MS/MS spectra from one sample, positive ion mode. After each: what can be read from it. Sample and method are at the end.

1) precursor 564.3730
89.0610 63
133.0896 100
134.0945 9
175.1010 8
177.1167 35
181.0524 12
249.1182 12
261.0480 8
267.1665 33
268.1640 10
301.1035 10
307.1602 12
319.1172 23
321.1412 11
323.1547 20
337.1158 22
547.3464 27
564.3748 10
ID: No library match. Formula: undetermined. Mass differences fit NH3 to 547.3464. Fragments with one fitting formula: 89.0610 C4H9O2+. tR 3.3 min.

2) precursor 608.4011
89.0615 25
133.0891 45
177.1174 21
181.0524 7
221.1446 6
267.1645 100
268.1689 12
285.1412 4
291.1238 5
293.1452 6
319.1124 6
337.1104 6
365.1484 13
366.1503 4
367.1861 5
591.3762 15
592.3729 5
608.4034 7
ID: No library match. Formula: undetermined. Mass differences fit NH3 to 591.3762. Fragments with one fitting formula: 89.0615 C4H9O2+. tR 3.4 min.

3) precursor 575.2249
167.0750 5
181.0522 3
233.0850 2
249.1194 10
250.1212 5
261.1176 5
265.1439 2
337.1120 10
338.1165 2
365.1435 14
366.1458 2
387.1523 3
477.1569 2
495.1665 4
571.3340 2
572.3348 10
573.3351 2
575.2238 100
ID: Ion formula probably C31H36NaO9+. This scan alone may not settle the call. tR 3.3 min.

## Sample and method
Species: Homo sapiens
Acquired on: maXis
Preparation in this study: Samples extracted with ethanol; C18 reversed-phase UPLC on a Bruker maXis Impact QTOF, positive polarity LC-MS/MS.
Material: skin swab
Clinical group: healthy late preterm infant
Method: C18 RP-UPLC maXis Impact positive mode
Repository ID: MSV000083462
